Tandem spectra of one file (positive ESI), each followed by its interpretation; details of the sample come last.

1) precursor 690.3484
613.2656 10000 C34H37N4O7+ (loss of C3H11NO)
522.2241 2418 C28H32N3O7+ (loss of C9H16N2O)
492.2128 4836 C27H30N3O6+ (loss of C10H18N2O2)
490.1968 5513 C27H28N3O6+
460.1850 3130 C23H28N2O8+•
450.2025 3286 C25H28N3O5+
449.1956 3438 C27H29O6+
448.1861 3442 C25H26N3O5+
337.1183 5264 C19H17N2O4+
166.0866 2786 C9H12NO2+
Interpretation: Ion formula probably C37H48N5O8+. tR 6.3 min.

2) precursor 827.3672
827.3661 10000 C38H60NaO18+ precursor
748.2252 253
747.1936 529
692.1941 320
455.1907 1609
437.1800 1176
413.1799 842
395.1678 359 C18H28NaO8+
251.0520 782
191.0317 1558 C8H8NaO4+
Interpretation: Ion C38H60NaO18+, likely [M+Na]+ of C38H60O18; structure open. tR 6.3 min.

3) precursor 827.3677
827.3674 10000 C38H60NaO18+ precursor
455.1898 1703 C20H32NaO10+
437.1788 1344 C20H30NaO9+
413.1767 762
395.1690 376 C18H28NaO8+
293.0643 445 C12H14NaO7+
251.0523 617 C10H12NaO6+
191.0316 1527 C8H8NaO4+
169.0496 470 C8H9O4+
109.1016 312 C8H13+
Interpretation: Ion C38H60NaO18+, likely [M+Na]+ of C38H60O18; structure open. tR 6.4 min.

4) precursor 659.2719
627.2416 1720
536.2047 6987
506.1934 2103 C27H28N3O7+ (loss of C8H11NO2)
383.1257 2355
371.1232 10000 C19H19N2O6+
305.1134 2213 C15H17N2O5+
303.1339 3245 C16H19N2O4+
285.1238 4409 C16H17N2O3+
166.0864 5840 C9H12NO2+
138.0922 1584 C8H12NO+
Interpretation: Ion C35H39N4O9+, likely [M+H]+ of C35H38N4O9; structure open. This scan alone may not settle the call. tR 6.3 min.
Candidates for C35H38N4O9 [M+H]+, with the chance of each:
  COC(=O)C1C(=O)c2c([nH]c(Cc3[nH]c(C=O)c(C)c3CCO)c2C)C1c1[nH]c(C=C2NC(=O)C(C3CO3)=C2C)c(C)c1CCC(=O)O (in silico): 16%
  something else: 84%

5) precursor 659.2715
536.2028 10000 C28H30N3O8+ (loss of C7H9NO)
506.1938 1460 C27H28N3O7+ (loss of C8H11NO2)
449.1921 1143
384.1315 1466 C20H20N2O6+•
383.1248 2156 C20H19N2O6+
371.1237 9619 C19H19N2O6+
303.1336 2238 C16H19N2O4+
285.1223 3218
166.0865 5889 C9H12NO2+
138.0915 1565 C8H12NO+
Interpretation: Ion C35H39N4O9+, likely [M+H]+ of C35H38N4O9; structure open. Likely class: Tetrapyrroles and derivatives. This scan alone may not settle the call. tR 6.4 min.
Candidates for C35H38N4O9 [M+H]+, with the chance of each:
  COC(=O)C1C(=O)c2c([nH]c(Cc3[nH]c(C=O)c(C)c3CCO)c2C)C1c1[nH]c(C=C2NC(=O)C(C3CO3)=C2C)c(C)c1CCC(=O)O (in silico): 16%
  something else: 84%

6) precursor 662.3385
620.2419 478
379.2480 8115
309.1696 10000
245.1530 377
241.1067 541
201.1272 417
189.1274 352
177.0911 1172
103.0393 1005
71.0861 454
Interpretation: Ranked ion formulas (unconfirmed): C31H52NO14+ (82% of fragment height). The first would be C31H48O14 as [M+NH4]+. Under C31H52NO14+: main product ions: 379.2480 C22H35O5+, 309.1696 C17H25O5+, 241.1067 C12H17O5+, 201.1272 C14H17O+, 177.0911 C11H13O2+, 103.0393 C4H7O3+, 71.0861 C5H11+. tR 6.4 min.

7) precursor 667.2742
667.2737 4636 C35H40N4NaO8+ precursor
635.2474 10000 C34H36N4NaO7+ (loss of CH4O)
591.2576 2078 C33H36N4NaO5+ (loss of C2H4O3)
514.1948 2034 C27H29N3NaO6+ (loss of C8H11NO2)
513.1876 3938
512.1798 485 C27H27N3NaO6+ (loss of C8H13NO2)
472.1848 2568 C25H27N3NaO5+ (loss of C10H13NO3)
469.1980 1163
468.1900 945 C26H27N3NaO4+ (loss of C9H13NO4)
311.1370 482 C16H20N2NaO3+
Interpretation: Ion C35H40N4NaO8+, likely [M+Na]+ of C35H40N4O8; structure open. Likely class: Tetrapyrroles and derivatives. tR 6.2 min.
Candidates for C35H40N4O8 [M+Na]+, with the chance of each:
  C=CC1=C(C)C(Cc2[nH]c(C3c4[nH]c(Cc5[nH]c(C=O)c(C)c5CCO)c(C)c4C(=O)C3C(=O)OC)c(CCC(=O)O)c2C)NC1=O: 25%
  something else: 75%

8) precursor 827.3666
827.3678 10000 C38H60NaO18+ precursor
547.7327 393
455.1886 1887 C20H32NaO10+
437.1768 1136 C29H25O4+
413.1781 887 C18H30NaO9+
344.2668 353
251.0523 608 C10H12NaO6+
191.0313 1497 C8H8NaO4+
113.0322 352
Interpretation: Ion C38H60NaO18+, likely [M+Na]+ of C38H60O18; structure open. tR 6.3 min.

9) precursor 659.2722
641.2592 1869
538.2170 1613
536.2026 8721 C28H30N3O8+ (loss of C7H9NO)
506.1902 1639
430.1763 2411 C25H24N3O4+
383.1220 2683 C17H21NO9+•
371.1243 10000 C19H19N2O6+
271.1450 2747 C16H19N2O2+
166.0863 6641 C9H12NO2+
138.0916 2554 C8H12NO+
Interpretation: Ion C35H39N4O9+, likely [M+H]+ of C35H38N4O9; structure open. Likely class: Tetrapyrroles and derivatives. This scan alone may not settle the call. tR 6.4 min.
Candidates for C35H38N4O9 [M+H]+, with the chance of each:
  COC(=O)C1C(=O)c2c([nH]c(Cc3[nH]c(C=O)c(C)c3CCO)c2C)C1c1[nH]c(C=C2NC(=O)C(C3CO3)=C2C)c(C)c1CCC(=O)O (in silico): 16%
  something else: 84%

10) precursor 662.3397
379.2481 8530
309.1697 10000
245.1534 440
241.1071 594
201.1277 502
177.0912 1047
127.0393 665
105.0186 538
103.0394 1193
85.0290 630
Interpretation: By mass alone: 127.0393 C6H7O3+, 105.0186 C3H5O4+, 103.0394 C4H7O3+. Ranked ion formulas (unconfirmed): C31H52NO14+ (90% of fragment height). tR 6.5 min.

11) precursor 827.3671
827.3668 10000 C38H60NaO18+ precursor
455.1886 1268 C20H32NaO10+
437.1778 947 C20H30NaO9+
413.1775 492
395.1680 356 C18H28NaO8+
293.0628 373 C12H14NaO7+
251.0534 726 C10H12NaO6+
191.0315 1322 C8H8NaO4+
109.1012 230 C8H13+
109.0286 366 C6H5O2+
Interpretation: Ion C38H60NaO18+, likely [M+Na]+ of C38H60O18; structure open. tR 6.3 min.

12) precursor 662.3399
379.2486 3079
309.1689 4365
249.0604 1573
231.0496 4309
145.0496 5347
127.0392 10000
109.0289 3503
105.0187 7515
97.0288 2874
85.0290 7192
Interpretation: By mass alone: 145.0496 C6H9O4+, 127.0392 C6H7O3+, 109.0289 C6H5O2+, 105.0187 C3H5O4+, 97.0288 C5H5O2+, 85.0290 C4H5O2+. Ranked ion formulas (unconfirmed): C31H52NO14+ (91% of fragment height). tR 6.4 min.

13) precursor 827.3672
827.3663 10000 C38H60NaO18+ precursor
455.1897 1855 C20H32NaO10+
437.1801 1622
413.1797 1069 C18H30NaO9+
395.1670 475 C18H28NaO8+
251.0524 718 C10H12NaO6+
191.0315 2039 C8H8NaO4+
169.0498 491 C8H9O4+
109.1017 359 C8H13+
109.0288 512 C6H5O2+
Interpretation: Ion C38H60NaO18+, likely [M+Na]+ of C38H60O18; structure open. tR 6.5 min.

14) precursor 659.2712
627.2448 818 C34H35N4O8+ (loss of CH4O)
583.2565 679 C33H35N4O6+ (loss of C2H4O3)
536.2041 1653 C28H30N3O8+ (loss of C7H9NO)
371.1240 2130 C19H19N2O6+
303.1339 6865 C16H19N2O4+
301.1178 850 C16H17N2O4+
285.1234 10000 C16H17N2O3+
243.1124 1038 C14H15N2O2+
204.0657 2245 C11H10NO3+
166.0863 1891 C9H12NO2+
Interpretation: Ion C35H39N4O9+, likely [M+H]+ of C35H38N4O9; structure open. Likely class: Tetrapyrroles and derivatives. tR 6.4 min.
Candidates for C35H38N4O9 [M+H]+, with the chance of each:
  COC(=O)C1C(=O)c2c([nH]c(Cc3[nH]c(C=O)c(C)c3CCO)c2C)C1c1[nH]c(C=C2NC(=O)C(C3CO3)=C2C)c(C)c1CCC(=O)O (in silico): 20%
  something else: 80%

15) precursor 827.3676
827.3678 10000 C38H60NaO18+ precursor
455.1905 1675
437.1784 1317 C20H30NaO9+
413.1778 737 C18H30NaO9+
293.0640 432 C12H14NaO7+
251.0532 845 C10H12NaO6+
191.0314 1775 C8H8NaO4+
169.0507 361 C8H9O4+
109.1021 501 C8H13+
109.0290 412 C6H5O2+
Interpretation: Ion C38H60NaO18+, likely [M+Na]+ of C38H60O18; structure open. tR 6.4 min.

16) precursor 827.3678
827.3675 10000 C38H60NaO18+ precursor
819.7212 446
511.3322 448
455.1923 1533 C22H31O10+
437.1779 1357 C20H30NaO9+
413.1795 959 C18H30NaO9+
395.1681 537 C18H28NaO8+
251.0521 947 C10H12NaO6+
240.1477 434
191.0315 1495 C8H8NaO4+
Interpretation: Ion C38H60NaO18+, likely [M+Na]+ of C38H60O18; structure open. tR 6.3 min.

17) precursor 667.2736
667.2723 4067 C35H40N4NaO8+ precursor
635.2495 10000 C34H36N4NaO7+ (loss of CH4O)
591.2597 2178
514.1957 1067 C27H29N3NaO6+ (loss of C8H11NO2)
513.1890 3391 C29H30NaO7+ (loss of C6H10N4O)
472.1867 2400 C27H26N3O5+ (loss of C8H14NNaO3)
469.1986 976
379.1265 992
336.7022 939
311.1367 2593 C16H20N2NaO3+
Interpretation: Ion C35H40N4NaO8+, likely [M+Na]+ of C35H40N4O8; structure open. Likely class: Tetrapyrroles and derivatives. tR 6.3 min.
Candidates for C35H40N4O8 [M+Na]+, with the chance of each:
  C=CC1=C(C)C(Cc2[nH]c(C3c4[nH]c(Cc5[nH]c(C=O)c(C)c5CCO)c(C)c4C(=O)C3C(=O)OC)c(CCC(=O)O)c2C)NC1=O: 25%
  something else: 75%

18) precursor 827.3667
827.3673 10000 C38H60NaO18+ precursor
455.1900 1609 C20H32NaO10+
437.1801 1110
413.1775 614
395.1701 487 C20H27O8+
293.0633 258 C12H14NaO7+
251.0537 714 C10H12NaO6+
191.0314 1481 C8H8NaO4+
109.1014 313 C8H13+
109.0288 331 C6H5O2+
Interpretation: Ion C38H60NaO18+, likely [M+Na]+ of C38H60O18; structure open. tR 6.3 min.

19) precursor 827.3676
827.3665 10000 C38H60NaO18+ precursor
785.6395 230
682.4054 245
455.1886 1626 C20H32NaO10+
437.1791 1172 C20H30NaO9+
413.1793 557 C18H30NaO9+
293.0639 331 C12H14NaO7+
251.0531 491 C10H12NaO6+
191.0312 1661 C8H8NaO4+
109.1016 334 C8H13+
Interpretation: Ion C38H60NaO18+, likely [M+Na]+ of C38H60O18; structure open. tR 6.4 min.

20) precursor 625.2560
488.1707 536 C28H26NO7+ (loss of C8H11NO)
462.1903 1887 C27H28NO6+ (loss of C9H9NO2)
351.0864 10000 C20H15O6+
336.6997 500
325.1072 6865 C19H17O5+
319.0613 718 C19H11O5+
307.0957 1680
293.0806 822 C18H13O4+
201.0552 784 C12H9O3+
121.0650 607 C8H9O+
Interpretation: [M+H]+ of C36H36N2O8; probably Grossamide or its isomer, COc1cc(C2Oc3c(OC)cc(C=CC(=O)NCCc4ccc(O)cc4)cc3C2C(=O)NCCc2ccc(O)cc2)ccc1O or a near isomer. Likely class: 2-arylbenzofuran flavonoids. tR 6.3 min.
Candidates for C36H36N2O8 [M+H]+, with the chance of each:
  Grossamide or its isomer, COc1cc(C2Oc3c(OC)cc(C=CC(=O)NCCc4ccc(O)cc4)cc3C2C(=O)NCCc2ccc(O)cc2)ccc1O: 35%
  COc1cc(C=C(C(=O)NCCc2ccc(O)cc2)C(=Cc2ccc(O)c(OC)c2)C(=O)NCCc2ccc(O)cc2)ccc1O: 5%
  COc1cc(O)cc(C2Oc3c(OC)cc(C=CC(=O)NCCc4ccc(O)cc4)cc3C2C(=O)NCCc2ccc(O)cc2)c1: 3%
  something else: 57%

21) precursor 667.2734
667.2739 5112 C35H40N4NaO8+ precursor
635.2477 10000 C34H36N4NaO7+ (loss of CH4O)
591.2578 2000 C33H36N4NaO5+ (loss of C2H4O3)
514.1953 1978 C27H29N3NaO6+ (loss of C8H11NO2)
513.1876 3481
472.1842 2634 C25H27N3NaO5+ (loss of C10H13NO3)
469.1992 1152
468.1902 705 C26H27N3NaO4+ (loss of C9H13NO4)
349.1153 512 C15H17N4O6+
311.1367 431 C16H20N2NaO3+
Interpretation: Ion C35H40N4NaO8+, likely [M+Na]+ of C35H40N4O8; structure open. Likely class: Tetrapyrroles and derivatives. tR 6.3 min.
Candidates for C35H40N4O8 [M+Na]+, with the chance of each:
  C=CC1=C(C)C(Cc2[nH]c(C3c4[nH]c(Cc5[nH]c(C=O)c(C)c5CCO)c(C)c4C(=O)C3C(=O)OC)c(CCC(=O)O)c2C)NC1=O: 25%
  something else: 75%

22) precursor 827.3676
827.3669 10000 C38H60NaO18+ precursor
455.1903 1299 C20H32NaO10+
437.1761 1138 C29H25O4+
413.1776 399 C18H30NaO9+
293.0630 423 C12H14NaO7+
251.0521 740 C10H12NaO6+
191.0318 1270 C8H8NaO4+
169.0502 382 C8H9O4+
109.1015 312 C8H13+
109.0288 298 C6H5O2+
Interpretation: Ion C38H60NaO18+, likely [M+Na]+ of C38H60O18; structure open. tR 6.4 min.

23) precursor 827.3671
827.3672 10000 C38H60NaO18+ precursor
455.1885 1571 C20H32NaO10+
437.1796 982 C20H30NaO9+
413.1782 752 C18H30NaO9+
293.0634 234 C12H14NaO7+
251.0529 834 C10H12NaO6+
191.0314 1744 C8H8NaO4+
169.0494 310 C8H9O4+
109.1016 305 C8H13+
109.0286 307 C6H5O2+
Interpretation: Ion C38H60NaO18+, likely [M+Na]+ of C38H60O18; structure open. tR 6.5 min.

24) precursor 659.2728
609.2354 10000 C34H33N4O7+ (loss of CH6O2)
567.2231 3262 C32H31N4O6+ (loss of C3H8O3)
458.1703 8823 C26H24N3O5+
323.1034 4795 C18H15N2O4+
301.1181 4446 C16H17N2O4+
287.1372 3362 C13H21NO6+•
283.1069 3738
271.1427 2920 C13H21NO5+•
269.1289 3621 C16H17N2O2+
204.0659 3054 C11H10NO3+
Interpretation: Ion C35H39N4O9+, likely [M+H]+ of C35H38N4O9; structure open. This scan alone may not settle the call. tR 6.3 min.
Candidates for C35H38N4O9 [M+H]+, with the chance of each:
  COC(=O)C1C(=O)c2c([nH]c(Cc3[nH]c(C=O)c(C)c3CCO)c2C)C1c1[nH]c(C=C2NC(=O)C(C3CO3)=C2C)c(C)c1CCC(=O)O (in silico): 14%
  something else: 86%

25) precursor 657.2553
657.2596 661 C35H37N4O9+ precursor
625.2298 3765 C34H33N4O8+ (loss of CH4O)
616.1771 449
502.1602 394
438.2039 396
385.1029 10000 C19H17N2O7+
367.0923 8066 C19H15N2O6+
339.0975 8311 C18H15N2O5+
303.1333 662
285.1220 1035 C13H19NO6+•
Interpretation: Ion formula probably C35H37N4O9+. Likely class: Tetrapyrroles and derivatives. tR 6.3 min.

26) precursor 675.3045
552.2350 3132 C29H34N3O8+ (loss of C7H9NO)
522.2234 2754 C28H32N3O7+ (loss of C8H11NO2)
521.2171 1105 C30H33O8+ (loss of C6H10N4O)
520.2078 10000 C28H30N3O7+ (loss of C8H13NO2)
490.1961 1188 C24H30N2O9+•
488.1829 695 C27H26N3O6+ (loss of C9H17NO3)
368.1369 864
367.1287 654 C20H19N2O5+
355.1309 937
166.0863 705 C9H12NO2+
Interpretation: Ion formula probably C36H43N4O9+. This scan alone may not settle the call. tR 6.4 min.

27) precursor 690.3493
645.2910 3005 C35H41N4O8+ (loss of C2H7N)
613.2657 8276 C34H37N4O7+ (loss of C3H11NO)
522.2245 10000 C28H32N3O7+ (loss of C9H16N2O)
490.1981 4966 C27H28N3O6+
450.2024 3589 C25H28N3O5+
448.1879 3511 C25H26N3O5+
357.1447 2739 C19H21N2O5+
337.1191 3772 C19H17N2O4+
204.0656 7476 C11H10NO3+
166.0865 2487 C9H12NO2+
Interpretation: Ion formula probably C37H48N5O8+. tR 6.3 min.

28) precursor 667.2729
667.2744 2678 C35H40N4NaO8+ precursor
635.2479 10000 C34H36N4NaO7+ (loss of CH4O)
591.2582 1829 C33H36N4NaO5+ (loss of C2H4O3)
514.1953 898 C27H29N3NaO6+ (loss of C8H11NO2)
513.1875 2815
512.1796 620 C27H27N3NaO6+ (loss of C8H13NO2)
472.1849 1729 C25H27N3NaO5+ (loss of C10H13NO3)
469.1987 846
468.1900 1005 C26H27N3NaO4+ (loss of C9H13NO4)
311.1367 2037 C16H20N2NaO3+
Interpretation: Ion C35H40N4NaO8+, likely [M+Na]+ of C35H40N4O8; structure open. tR 6.3 min.
Candidates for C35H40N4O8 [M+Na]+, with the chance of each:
  C=CC1=C(C)C(Cc2[nH]c(C3c4[nH]c(Cc5[nH]c(C=O)c(C)c5CCO)c(C)c4C(=O)C3C(=O)OC)c(CCC(=O)O)c2C)NC1=O: 25%
  something else: 75%

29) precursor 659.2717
627.2459 4670 C34H35N4O8+ (loss of CH4O)
536.2028 2864 C28H30N3O8+ (loss of C7H9NO)
506.1933 3284 C27H28N3O7+ (loss of C8H11NO2)
504.1764 10000 C27H26N3O7+ (loss of C8H13NO2)
492.1751 2976
490.1606 2739 C26H24N3O7+ (loss of C9H15NO2)
464.1819 6738 C25H26N3O6+ (loss of C10H13NO3)
463.1746 6045
460.1855 2966 C23H28N2O8+•
337.1182 8091 C19H17N2O4+
Interpretation: Ion C35H39N4O9+, likely [M+H]+ of C35H38N4O9; structure open. Likely class: Tetrapyrroles and derivatives. This scan alone may not settle the call. tR 6.5 min.
Candidates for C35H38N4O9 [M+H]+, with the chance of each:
  COC(=O)C1C(=O)c2c([nH]c(Cc3[nH]c(C=O)c(C)c3CCO)c2C)C1c1[nH]c(C=C2NC(=O)C(C3CO3)=C2C)c(C)c1CCC(=O)O (in silico): 16%
  something else: 84%

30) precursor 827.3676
827.3669 10000 C38H60NaO18+ precursor
455.1903 1494 C20H32NaO10+
437.1779 1213 C20H30NaO9+
413.1797 666 C18H30NaO9+
293.0644 442 C12H14NaO7+
251.0530 708 C10H12NaO6+
191.0313 1628 C8H8NaO4+
169.0497 400 C8H9O4+
109.1011 264 C8H13+
109.0289 307 C6H5O2+
Interpretation: Ion C38H60NaO18+, likely [M+Na]+ of C38H60O18; structure open. tR 6.4 min.

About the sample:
Source given for the study: Viridiplantae
Mass spectrometer: Orbitrap Fusion
Study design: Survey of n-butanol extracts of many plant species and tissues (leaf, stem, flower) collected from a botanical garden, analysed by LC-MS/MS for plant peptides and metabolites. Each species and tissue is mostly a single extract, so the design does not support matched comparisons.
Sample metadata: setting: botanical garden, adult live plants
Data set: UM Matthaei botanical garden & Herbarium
Tags: Plant peptides
